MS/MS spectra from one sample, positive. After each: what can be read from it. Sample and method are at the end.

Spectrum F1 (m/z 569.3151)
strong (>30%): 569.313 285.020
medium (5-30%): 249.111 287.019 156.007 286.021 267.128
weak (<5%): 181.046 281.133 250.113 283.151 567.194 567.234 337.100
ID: [M+Na]+ of C24H50O13, probably dodecaethylene glycol, OCCOCCOCCOCCOCCOCCOCCOCCOCCOCCOCCOCCO. Another ion of the same compound would help confirm this. Observed at 158 s.

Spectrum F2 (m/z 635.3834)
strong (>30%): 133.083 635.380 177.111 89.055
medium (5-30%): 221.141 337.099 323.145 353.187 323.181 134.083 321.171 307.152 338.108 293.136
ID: Ion formula probably C28H59O15+. This scan alone may not settle the call. Observed at 162 s.

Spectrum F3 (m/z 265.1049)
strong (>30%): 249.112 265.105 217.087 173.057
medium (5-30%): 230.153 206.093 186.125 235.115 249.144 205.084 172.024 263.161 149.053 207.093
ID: Ion formula C14H17O5+; adduct and structure open. This scan alone may not settle the call. Observed at 151 s.

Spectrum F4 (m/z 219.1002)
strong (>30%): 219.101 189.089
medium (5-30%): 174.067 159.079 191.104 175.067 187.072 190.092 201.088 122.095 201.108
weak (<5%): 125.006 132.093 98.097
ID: Ion formula C13H15O3+; adduct and structure open. This scan alone may not settle the call. Observed at 154 s.

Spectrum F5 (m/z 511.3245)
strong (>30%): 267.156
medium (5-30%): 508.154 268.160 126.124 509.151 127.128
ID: Ion formula probably C26H48NaO8+. This scan alone may not settle the call. Observed at 165 s.

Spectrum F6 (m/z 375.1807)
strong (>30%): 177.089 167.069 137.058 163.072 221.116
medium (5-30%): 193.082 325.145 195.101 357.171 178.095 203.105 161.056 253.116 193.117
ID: Ion C21H27O6+, likely [M+H]+ of C21H26O6; structure open. Observed at 164 s.
Possible structures for C21H26O6 [M+H]+ (probability): Hexahydrocurcumin, COc1cc(CCC(=O)CC(O)CCc2ccc(O)c(OC)c2)ccc1O, p=0.26; COc1cc(CCC(O)CC(=O)CCc2ccc(O)c(CO)c2)ccc1O, p=0.09; 5-hydroxy-1,7-bis(3-hydroxy-4-methoxyphenyl)heptan-3-one, COc1ccc(CCC(=O)CC(O)CCc2ccc(OC)c(O)c2)cc1O, p=0.04; none of these, p=0.61

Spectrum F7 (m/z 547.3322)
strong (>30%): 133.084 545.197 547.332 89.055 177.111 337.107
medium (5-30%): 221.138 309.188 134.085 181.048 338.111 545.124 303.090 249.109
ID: [M+H]+ of C24H50O13, probably dodecaethylene glycol, OCCOCCOCCOCCOCCOCCOCCOCCOCCOCCOCCOCCO. Observed at 157 s.
Possible structures for C24H50O13 [M+H]+ (probability): dodecaethylene glycol, OCCOCCOCCOCCOCCOCCOCCOCCOCCOCCOCCOCCO, p=0.83; none of these, p=0.17

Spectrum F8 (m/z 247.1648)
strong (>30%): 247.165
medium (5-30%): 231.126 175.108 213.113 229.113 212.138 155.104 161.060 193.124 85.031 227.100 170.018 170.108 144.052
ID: Unknown. Observed at 151 s.

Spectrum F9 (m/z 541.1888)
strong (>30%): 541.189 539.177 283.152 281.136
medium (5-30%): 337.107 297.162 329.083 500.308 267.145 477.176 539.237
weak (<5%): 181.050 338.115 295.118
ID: Ion C23H34NaO13+, likely [M+Na]+ of C23H34O13; structure open. Class: Saccharolipids. Another ion of the same compound would help confirm this. Observed at 149 s.

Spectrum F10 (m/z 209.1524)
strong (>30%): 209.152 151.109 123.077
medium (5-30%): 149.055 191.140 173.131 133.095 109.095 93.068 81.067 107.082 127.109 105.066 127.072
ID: Ion formula C13H21O2+; adduct and structure open. This scan alone may not settle the call. Some main peaks are unassigned, so the spectrum may be mixed. Observed at 165 s.

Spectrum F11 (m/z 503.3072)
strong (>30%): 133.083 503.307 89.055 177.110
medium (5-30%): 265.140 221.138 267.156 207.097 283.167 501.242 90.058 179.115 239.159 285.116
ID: Ion formula probably C22H47O12+. Observed at 155 s.

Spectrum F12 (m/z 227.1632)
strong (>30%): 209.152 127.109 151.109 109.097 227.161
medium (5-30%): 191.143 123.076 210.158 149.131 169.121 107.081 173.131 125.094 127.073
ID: Ion C13H23O3+, likely [M+H]+ of C13H22O3; structure open. This scan alone may not settle the call. Observed at 163 s.

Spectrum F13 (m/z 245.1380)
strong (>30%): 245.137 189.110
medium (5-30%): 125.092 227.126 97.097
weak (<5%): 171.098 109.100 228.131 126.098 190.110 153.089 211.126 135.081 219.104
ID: Ion formula probably C12H21O5+. This scan alone may not settle the call. Observed at 164 s.

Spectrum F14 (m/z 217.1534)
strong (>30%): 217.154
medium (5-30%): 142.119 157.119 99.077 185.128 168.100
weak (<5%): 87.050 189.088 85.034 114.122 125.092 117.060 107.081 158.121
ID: Ion C10H21N2O3+, likely [M+H]+ of C10H20N2O3; structure open. Observed at 162 s.

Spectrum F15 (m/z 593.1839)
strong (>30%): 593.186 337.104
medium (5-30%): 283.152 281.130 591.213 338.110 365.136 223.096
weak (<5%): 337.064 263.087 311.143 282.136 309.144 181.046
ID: Ion C26H34NaO14+, likely [M+Na]+ of C26H34O14; structure open. Another ion of the same compound would help confirm this. Observed at 150 s.

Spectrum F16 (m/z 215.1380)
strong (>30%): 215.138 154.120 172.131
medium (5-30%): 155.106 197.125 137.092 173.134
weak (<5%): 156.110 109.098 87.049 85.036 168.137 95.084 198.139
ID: [M+H]+ of C10H18N2O3; best candidate, uncertain: Dethiobiotin, CC1NC(=O)NC1CCCCCC(=O)O. This scan alone may not settle the call. Observed at 149 s.
Possible structures for C10H18N2O3 [M+H]+ (probability): Dethiobiotin, CC1NC(=O)NC1CCCCCC(=O)O, p=0.69; none of these, p=0.31

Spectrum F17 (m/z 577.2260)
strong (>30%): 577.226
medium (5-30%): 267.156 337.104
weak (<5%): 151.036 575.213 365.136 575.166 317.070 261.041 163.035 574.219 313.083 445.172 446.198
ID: Ion C27H38NaO12+, likely [M+Na]+ of C27H38O12; structure open. Another ion of the same compound would help confirm this. Observed at 163 s.

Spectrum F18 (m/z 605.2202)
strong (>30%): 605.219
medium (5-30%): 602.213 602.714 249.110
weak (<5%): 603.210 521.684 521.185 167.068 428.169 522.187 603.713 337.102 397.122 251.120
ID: Ion formula C28H38NaO13+; adduct and structure open. Observed at 153 s.

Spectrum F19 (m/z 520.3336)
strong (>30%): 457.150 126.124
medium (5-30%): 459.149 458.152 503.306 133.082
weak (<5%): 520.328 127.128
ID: Ion formula probably C22H50NO12+. Some main peaks are unassigned, so the spectrum may be mixed. Observed at 155 s.

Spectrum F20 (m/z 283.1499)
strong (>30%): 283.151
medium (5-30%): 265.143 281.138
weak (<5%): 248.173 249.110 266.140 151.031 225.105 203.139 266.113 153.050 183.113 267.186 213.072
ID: Ion formula probably C13H24NaO5+. This scan alone may not settle the call. Observed at 151 s.

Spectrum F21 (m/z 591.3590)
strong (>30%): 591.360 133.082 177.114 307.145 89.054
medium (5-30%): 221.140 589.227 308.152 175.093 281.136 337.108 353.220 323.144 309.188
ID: Ion formula probably C26H55O14+. This scan alone may not settle the call. Observed at 160 s.

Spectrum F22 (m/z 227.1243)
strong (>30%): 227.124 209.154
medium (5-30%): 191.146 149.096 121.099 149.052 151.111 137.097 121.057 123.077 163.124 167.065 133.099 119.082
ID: Losses from the precursor: HCl to 191.146. Low-mass fragments fit 137.097 C9H13O+. Observed at 156 s.

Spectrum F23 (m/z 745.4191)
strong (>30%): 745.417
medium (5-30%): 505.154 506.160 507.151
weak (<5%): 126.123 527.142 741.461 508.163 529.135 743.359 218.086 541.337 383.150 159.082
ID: Ion formula C32H66NaO17+; adduct and structure open. Another ion of the same compound would help confirm this. Observed at 166 s.

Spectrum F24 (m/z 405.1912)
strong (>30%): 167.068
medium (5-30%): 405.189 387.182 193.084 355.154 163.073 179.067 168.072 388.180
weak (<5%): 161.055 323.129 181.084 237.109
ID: Ion C22H29O7+, likely [M+H]+ of C22H28O7; structure open. Observed at 162 s.
Possible structures (probability): 5,5'-Dimethoxysecoisolariciresinol, COc1cc(CC(CO)C(CO)Cc2cc(OC)c(O)c(OC)c2)cc(OC)c1O as [M+H-H2O]+, p=0.08; COc1cc(CC2COCC2Cc2cc(OC)c(O)c(OC)c2)cc(OC)c1O as [M+H]+ (in silico), p=0.07; COc1cc(CCC(=O)CC(O)CCc2cc(OC)c(O)c(OC)c2)ccc1O as [M+H]+, p=0.04; COc1cc(CCC2CC(O)CC(c3cc(OC)c(O)c(OC)c3)O2)ccc1O as [M+H]+, p=0.04; none of these, p=0.77

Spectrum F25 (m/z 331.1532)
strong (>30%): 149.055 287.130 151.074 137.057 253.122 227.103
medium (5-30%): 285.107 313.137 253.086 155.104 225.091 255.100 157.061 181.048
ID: Ion formula probably C19H23O5+. This scan alone may not settle the call. Some main peaks are unassigned, so the spectrum may be mixed. Observed at 158 s.

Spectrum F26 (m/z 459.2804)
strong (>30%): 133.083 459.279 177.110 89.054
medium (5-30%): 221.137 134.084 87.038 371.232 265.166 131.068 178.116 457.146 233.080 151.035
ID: Ion formula C20H43O11+; adduct and structure open. Some main peaks are unassigned, so the spectrum may be mixed. Observed at 151 s.

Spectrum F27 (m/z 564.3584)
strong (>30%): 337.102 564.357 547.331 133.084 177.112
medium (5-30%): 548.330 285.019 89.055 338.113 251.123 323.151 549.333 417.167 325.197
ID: Ion formula probably C24H54NO13+. Observed at 157 s.

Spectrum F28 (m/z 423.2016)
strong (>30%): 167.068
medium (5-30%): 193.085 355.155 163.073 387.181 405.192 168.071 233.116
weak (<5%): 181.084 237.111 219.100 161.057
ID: [M+H]+ of C22H30O8; best candidate, uncertain: 5,5'-Dimethoxysecoisolariciresinol, COc1cc(CC(CO)C(CO)Cc2cc(OC)c(O)c(OC)c2)cc(OC)c1O. Class: Dibenzylbutane lignans. Observed at 162 s.
Possible structures for C22H30O8 [M+H]+ (probability): 5,5'-Dimethoxysecoisolariciresinol, COc1cc(CC(CO)C(CO)Cc2cc(OC)c(O)c(OC)c2)cc(OC)c1O, p=0.58; none of these, p=0.42

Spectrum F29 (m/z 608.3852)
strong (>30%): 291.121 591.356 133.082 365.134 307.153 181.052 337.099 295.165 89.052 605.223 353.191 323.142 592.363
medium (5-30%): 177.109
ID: Ranked ion formulas (unconfirmed): C32H54N3O8+, score 0.10. Losses from the precursor: NH3 to 591.356. Observed at 160 s.

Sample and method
Source: Homo sapiens
Acquired on: maXis
Material: skin
Clinical group: healthy
Study: DrugMetabolism
MassIVE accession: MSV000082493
